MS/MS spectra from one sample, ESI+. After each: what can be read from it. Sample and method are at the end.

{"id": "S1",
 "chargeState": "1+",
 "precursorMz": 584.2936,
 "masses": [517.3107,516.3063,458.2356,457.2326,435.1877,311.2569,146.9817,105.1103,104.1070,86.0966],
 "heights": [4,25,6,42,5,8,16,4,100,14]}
Small ions: 104.1070 C5H14NO+, 86.0966 C5H12N+. It comes off at 350 s.

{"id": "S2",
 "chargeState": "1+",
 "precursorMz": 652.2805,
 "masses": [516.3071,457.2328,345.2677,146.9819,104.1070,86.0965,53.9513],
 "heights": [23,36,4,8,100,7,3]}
Small ions: 104.1070 C5H14NO+, 86.0965 C5H12N+. It comes off at 352 s.

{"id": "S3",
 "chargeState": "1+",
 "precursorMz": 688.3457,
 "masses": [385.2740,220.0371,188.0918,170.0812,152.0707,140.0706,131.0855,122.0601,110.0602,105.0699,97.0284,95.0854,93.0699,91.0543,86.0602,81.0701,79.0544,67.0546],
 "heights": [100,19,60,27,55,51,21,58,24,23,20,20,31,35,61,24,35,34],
 "ann": ["C25H37O3+","C7H11NO5P+","C8H14NO4+","C8H12NO3+","C8H10NO2+","C7H10NO2+","C10H11+","C7H8NO+","C6H8NO+","C8H9+","C5H5O2+","C7H11+","C7H9+","C7H7+","C4H8NO+","C6H9+","C6H7+","C5H7+"]}
Tentatively CCC=CCC=CCC=CCC=CCC=CCC=CCCC(=O)OC(CO)COP(=O)(O)OCCNCC1(O)OCC(O)C(O)C1O or a related isomer (C33H54NO12P, [M+H]+). It comes off at 352 s.
Chance of each structure for C33H54NO12P [M+H]+: CCC=CCC=CCC=CCC=CCC=CCC=CCCC(=O)OCC(O)COP(=O)(O)OCCNCC1(O)OCC(O)C(O)C1O: 0.30 | CCC=CCC=CCC=CCC=CCC=CCC=CCCC(=O)OC(CO)COP(=O)(O)OCCNCC1(O)OCC(O)C(O)C1O: 0.29 | other: 0.41

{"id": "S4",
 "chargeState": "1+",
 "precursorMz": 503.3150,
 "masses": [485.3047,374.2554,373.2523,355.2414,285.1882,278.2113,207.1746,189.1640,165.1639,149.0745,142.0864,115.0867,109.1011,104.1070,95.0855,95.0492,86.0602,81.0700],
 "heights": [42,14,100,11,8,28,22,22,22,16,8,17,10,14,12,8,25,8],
 "ann": ["C25H45N2O5S+ loss of H2O","","C19H37N2O3S+ loss of C6H10O3","C19H35N2O2S+ loss of C6H12O4","C16H29O2S+","C17H28NO2+","C14H23O+","C14H21+","C12H21+","C5H13N2OS+","C7H12NO2+","C5H11N2O+","C8H13+","C5H14NO+","C7H11+","C6H7O+","C4H8NO+","C6H9+"]}
Tentative composition C25H47N2O6S+. It comes off at 353 s.

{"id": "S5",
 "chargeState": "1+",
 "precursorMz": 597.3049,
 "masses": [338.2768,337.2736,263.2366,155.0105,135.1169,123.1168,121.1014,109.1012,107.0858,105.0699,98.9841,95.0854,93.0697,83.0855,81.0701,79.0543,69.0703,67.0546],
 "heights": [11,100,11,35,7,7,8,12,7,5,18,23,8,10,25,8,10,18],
 "ann": ["","C21H37O3+","C18H31O+","C3H8O5P+","C10H15+","C9H15+","C9H13+","C8H13+","C8H11+","C8H9+","H4O4P+","C7H11+","C7H9+","C6H11+","C6H9+","C6H7+","C5H9+","C5H7+"]}
Tentatively the lipid LPI 18:2 (C27H49O12P, [M+H]+). It comes off at 353 s.

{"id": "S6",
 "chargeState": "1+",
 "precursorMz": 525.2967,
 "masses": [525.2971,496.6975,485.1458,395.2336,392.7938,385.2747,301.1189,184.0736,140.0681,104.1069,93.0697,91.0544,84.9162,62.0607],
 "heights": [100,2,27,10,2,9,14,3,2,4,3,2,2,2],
 "ann": ["C30H41N2O6+ (precursor)","","","C24H31N2O3+ loss of C6H10O3","","C25H37O3+ loss of C5H4N2O3","C16H17N2O4+","C9H12O4+•","","C5H14NO+","C7H9+","C7H7+","","C2H8NO+"]}
Tentative composition C30H41N2O6+. The call may need more than this one scan. It comes off at 353 s.
Chance of each structure for C30H40N2O6 [M+H]+: Ikarugamycin epoxide, COC(C)C1C(C)CC2C3CC4C=CC(=O)C5=C(O)C(CCCNC(=O)C=CCC4C2C2OC2C31)NC5=O: 0.06 | COC(C)C1C(C)CC2C3CC4C=CC(=O)C56CC(CCNC(=O)C=CCC4C3C3OC3C21)C(NC5=O)O6: 0.05 | COC(C)C1C(C)CC2C3CC4C=CC(=O)C5=C(O)C(CCCNC(=O)C=CCC4C3C3OC3C21)NC5=O (in silico): 0.03 | other: 0.86

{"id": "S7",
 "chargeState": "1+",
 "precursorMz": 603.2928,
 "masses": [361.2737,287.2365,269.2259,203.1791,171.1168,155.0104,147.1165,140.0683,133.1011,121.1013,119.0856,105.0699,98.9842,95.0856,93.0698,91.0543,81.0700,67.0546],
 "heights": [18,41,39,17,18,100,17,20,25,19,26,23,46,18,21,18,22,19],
 "ann": ["C23H37O3+","C20H31O+","C20H29+","C15H23+","C13H15+","C3H8O5P+","C11H15+","","C10H13+","C9H13+","C9H11+","C8H9+","H4O4P+","C7H11+","C7H9+","C7H7+","C6H9+","C5H7+"]}
Tentative composition C29H48O11P+. It comes off at 353 s.

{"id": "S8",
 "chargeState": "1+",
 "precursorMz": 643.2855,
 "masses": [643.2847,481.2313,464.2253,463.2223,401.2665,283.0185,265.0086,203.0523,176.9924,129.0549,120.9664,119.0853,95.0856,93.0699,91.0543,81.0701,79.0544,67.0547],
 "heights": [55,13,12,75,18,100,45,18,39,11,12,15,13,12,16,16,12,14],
 "ann": ["C29H49NaO12P+ (precursor)","C23H39NaO7P+ loss of C6H10O5","","C23H37NaO6P+ loss of C6H12O6","","C6H13NaO9P+","C6H11NaO8P+","C6H12NaO6+","C3H7NaO5P+","C6H9O3+","","C9H11+","C7H11+","C7H9+","C7H7+","C6H9+","C6H7+","C5H7+"]}
Tentatively the lipid LPI 20:4 (C29H49O12P, [M+Na]+). It comes off at 354 s.

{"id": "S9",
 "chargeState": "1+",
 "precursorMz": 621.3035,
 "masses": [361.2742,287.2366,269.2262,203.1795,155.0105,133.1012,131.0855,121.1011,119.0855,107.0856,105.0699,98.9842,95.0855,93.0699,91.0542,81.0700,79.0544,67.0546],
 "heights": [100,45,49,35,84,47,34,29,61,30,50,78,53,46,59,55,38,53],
 "ann": ["C23H37O3+","C20H31O+","C20H29+","C15H23+","C3H8O5P+","C10H13+","C10H11+","C9H13+","C9H11+","C8H11+","C8H9+","H4O4P+","C7H11+","C7H9+","C7H7+","C6H9+","C6H7+","C5H7+"]}
Tentatively the lipid LPI 20:4 (C29H49O12P, [M+H]+). It comes off at 355 s.

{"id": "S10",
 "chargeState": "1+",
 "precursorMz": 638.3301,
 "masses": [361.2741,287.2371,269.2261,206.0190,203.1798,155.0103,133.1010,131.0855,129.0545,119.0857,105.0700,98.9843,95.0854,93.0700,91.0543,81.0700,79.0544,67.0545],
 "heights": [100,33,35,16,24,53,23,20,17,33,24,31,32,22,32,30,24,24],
 "ann": ["C23H37O3+","C20H31O+","C20H29+","","C15H23+","C3H8O5P+","C10H13+","C10H11+","C6H9O3+","C9H11+","C8H9+","H4O4P+","C7H11+","C7H9+","C7H7+","C6H9+","C6H7+","C5H7+"]}
Tentatively the lipid LPI 20:4 (C29H49O12P, [M+NH4]+). It comes off at 355 s.

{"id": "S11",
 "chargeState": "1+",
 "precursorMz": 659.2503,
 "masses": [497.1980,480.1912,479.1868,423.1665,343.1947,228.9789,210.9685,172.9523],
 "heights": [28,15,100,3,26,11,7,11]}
Neutral losses: C6H10O5 to 497.1980, C6H12O6 to 479.1868. It comes off at 355 s.

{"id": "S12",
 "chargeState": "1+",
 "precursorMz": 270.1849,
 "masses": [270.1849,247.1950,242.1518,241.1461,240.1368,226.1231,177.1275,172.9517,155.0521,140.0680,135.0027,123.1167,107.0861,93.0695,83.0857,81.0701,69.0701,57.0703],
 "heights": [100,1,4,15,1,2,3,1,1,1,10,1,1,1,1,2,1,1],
 "ann": ["C18H24NO+ (precursor)","","","C16H19NO+•","","C15H16NO+ loss of C3H8","C12H17O+ loss of C6H7N","","","","","C9H15+ loss of C9H9NO","C8H11+ loss of C10H13NO","C7H9+ loss of C11H15NO","C6H11+ loss of C12H13NO","C6H9+ loss of C12H15NO","C5H9+","C4H9+"]}
Tentative composition C18H24NO+. It comes off at 355 s.

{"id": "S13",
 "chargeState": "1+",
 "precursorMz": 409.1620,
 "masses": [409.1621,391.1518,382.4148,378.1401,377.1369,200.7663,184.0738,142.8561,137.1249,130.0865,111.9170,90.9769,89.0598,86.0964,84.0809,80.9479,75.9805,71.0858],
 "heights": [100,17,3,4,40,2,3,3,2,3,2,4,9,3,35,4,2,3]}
Neutral losses: H2O to 391.1518, CH4O to 377.1369. Small ions: 130.0865 C6H12NO2+, 89.0598 C4H9O2+, 86.0964 C5H12N+, 84.0809 C5H10N+, 71.0858 C5H11+. It comes off at 356 s.

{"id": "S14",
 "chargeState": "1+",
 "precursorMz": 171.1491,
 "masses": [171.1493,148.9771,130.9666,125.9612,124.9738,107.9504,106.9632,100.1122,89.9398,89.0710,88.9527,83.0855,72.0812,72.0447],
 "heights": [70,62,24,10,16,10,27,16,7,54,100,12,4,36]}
C9H19N2O+; most likely C9H18N2O as [M+H]+. No structure assigned. Much of the strong signal is not assigned to this ion. It comes off at 356 s.

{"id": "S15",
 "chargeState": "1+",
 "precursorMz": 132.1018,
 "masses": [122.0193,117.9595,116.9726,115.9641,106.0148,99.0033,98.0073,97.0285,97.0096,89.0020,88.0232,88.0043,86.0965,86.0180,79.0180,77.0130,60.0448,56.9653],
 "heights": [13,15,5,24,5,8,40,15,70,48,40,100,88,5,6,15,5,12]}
The ion is C6H14NO2+. Much of the strong signal is not assigned to this ion. It comes off at 356 s.

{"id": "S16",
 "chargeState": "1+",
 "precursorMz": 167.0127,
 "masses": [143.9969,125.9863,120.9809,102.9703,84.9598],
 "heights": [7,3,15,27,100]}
Reads as inorganic or metal-containing ion. It comes off at 357 s.

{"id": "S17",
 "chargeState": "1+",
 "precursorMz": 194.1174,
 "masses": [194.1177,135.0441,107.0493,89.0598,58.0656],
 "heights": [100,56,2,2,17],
 "ann": ["C11H16NO2+ (precursor)","C8H7O2+ loss of C3H9N","","","C3H8N+ loss of C8H8O2"]}
Tentatively (4-carboxyphenyl)methyl-trimethylazanium, C[N+](C)(C)Cc1ccc(C(=O)O)cc1 (C11H16NO2, [M]+). It comes off at 357 s.
Chance of each structure for C11H16NO2 [M]+: (4-carboxyphenyl)methyl-trimethylazanium, C[N+](C)(C)Cc1ccc(C(=O)O)cc1: 0.58 | (3-carboxyphenyl)methyl-trimethylazanium, C[N+](C)(C)Cc1cccc(C(=O)O)c1: 0.06 | other: 0.36

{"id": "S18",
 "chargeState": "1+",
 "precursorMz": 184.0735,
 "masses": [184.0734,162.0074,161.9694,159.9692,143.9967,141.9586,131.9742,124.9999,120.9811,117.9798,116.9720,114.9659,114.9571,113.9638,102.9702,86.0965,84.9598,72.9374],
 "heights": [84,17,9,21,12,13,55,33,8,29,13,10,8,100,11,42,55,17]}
The ion is C5H15NO4P+. Much of the strong signal is not assigned to this ion. It comes off at 357 s.

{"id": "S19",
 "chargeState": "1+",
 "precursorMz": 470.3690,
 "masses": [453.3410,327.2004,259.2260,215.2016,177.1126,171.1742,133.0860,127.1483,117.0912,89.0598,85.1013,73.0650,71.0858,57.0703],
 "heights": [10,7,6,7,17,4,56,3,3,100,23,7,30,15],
 "ann": ["C23H49O8+ loss of NH3","C14H31O8+ loss of C9H21N","","C13H27O2+","C8H17O4+","","C6H13O3+","","","C4H9O2+","C6H13+","C4H9O+","C5H11+","C4H9+"]}
Tentatively CCCCCCCCCOCCOCCOCCOCCOCCOCCOCCO or a related isomer (C23H48O8, [M+NH4]+). Likely class: Organooxygen compounds. It comes off at 357 s.
Chance of each structure for C23H48O8 [M+NH4]+: CCCCCCCCCOCCOCCOCCOCCOCCOCCOCCO: 0.41 | CCC(C)CCCCCOCCOCCOCCOCCOCCOCCOCCO (in silico): 0.03 | CC(C)CCCCCCOCCOCCOCCOCCOCCOCCOCCO (in silico): 0.03 | other: 0.53

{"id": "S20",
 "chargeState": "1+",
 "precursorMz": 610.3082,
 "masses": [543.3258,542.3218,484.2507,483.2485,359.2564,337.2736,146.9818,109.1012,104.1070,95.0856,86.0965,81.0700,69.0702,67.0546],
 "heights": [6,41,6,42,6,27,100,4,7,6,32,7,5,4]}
Small ions: 104.1070 C5H14NO+, 95.0856 C7H11+, 86.0965 C5H12N+, 81.0700 C6H9+. It comes off at 358 s.

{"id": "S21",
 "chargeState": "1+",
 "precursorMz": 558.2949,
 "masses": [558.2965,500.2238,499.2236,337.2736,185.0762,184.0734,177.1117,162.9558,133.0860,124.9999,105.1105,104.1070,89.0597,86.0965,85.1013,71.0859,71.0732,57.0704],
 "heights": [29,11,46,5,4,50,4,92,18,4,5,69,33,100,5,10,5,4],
 "ann": ["C26H50KNO7P+ (precursor)","","C23H41KO7P+ loss of C3H9N","C21H37O3+","","","","C2H5KO4P+","","","","C5H14NO+","","C5H12N+","C6H13+","C5H11+","",""]}
Likely the lipid LPC 18:2 (C26H50NO7P, [M+K]+). It comes off at 359 s.

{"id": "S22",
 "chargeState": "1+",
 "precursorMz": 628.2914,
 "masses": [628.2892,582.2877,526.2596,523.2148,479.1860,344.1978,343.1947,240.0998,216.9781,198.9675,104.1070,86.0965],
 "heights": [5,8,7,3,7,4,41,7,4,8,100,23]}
Candidate ion formulas, none certain: C32H47NNaO8S+ (95% of fragment height). Small ions: 104.1070 C5H14NO+, 86.0965 C5H12N+. It comes off at 359 s.

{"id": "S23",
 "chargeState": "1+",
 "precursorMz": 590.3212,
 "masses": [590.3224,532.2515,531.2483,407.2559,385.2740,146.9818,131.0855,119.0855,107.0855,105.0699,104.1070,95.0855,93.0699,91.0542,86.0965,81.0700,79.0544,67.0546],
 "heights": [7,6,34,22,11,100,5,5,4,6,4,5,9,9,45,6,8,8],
 "ann": ["C30H50NNaO7P+ (precursor)","","C27H41NaO7P+ loss of C3H9N","","C25H37O3+","C2H5NaO4P+","C10H11+","C9H11+","","C8H9+","C5H14NO+","C7H11+","C7H9+","C7H7+","C5H12N+","C6H9+","C6H7+","C5H7+"]}
Tentatively the lipid LPC 22:6 (C30H50NO7P, [M+Na]+). It comes off at 360 s.

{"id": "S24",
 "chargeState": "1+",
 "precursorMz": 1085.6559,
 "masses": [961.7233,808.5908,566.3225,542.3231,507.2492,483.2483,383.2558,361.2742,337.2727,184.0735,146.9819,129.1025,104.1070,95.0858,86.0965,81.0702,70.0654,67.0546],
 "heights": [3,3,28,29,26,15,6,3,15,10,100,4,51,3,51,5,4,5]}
Small ions: 104.1070 C5H14NO+, 86.0965 C5H12N+, 67.0546 C5H7+. It comes off at 360 s.

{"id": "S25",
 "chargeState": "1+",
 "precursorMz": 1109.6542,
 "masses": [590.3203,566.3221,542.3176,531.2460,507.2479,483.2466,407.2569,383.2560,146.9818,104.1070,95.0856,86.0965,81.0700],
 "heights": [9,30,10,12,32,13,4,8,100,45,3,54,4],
 "ann": ["","","","","","","","","C2H5NaO4P+","C5H14NO+","","C5H12N+",""]}
Tentative composition C56H100N2NaO14P2+. Likely class: Glycerophospholipids. It comes off at 360 s.
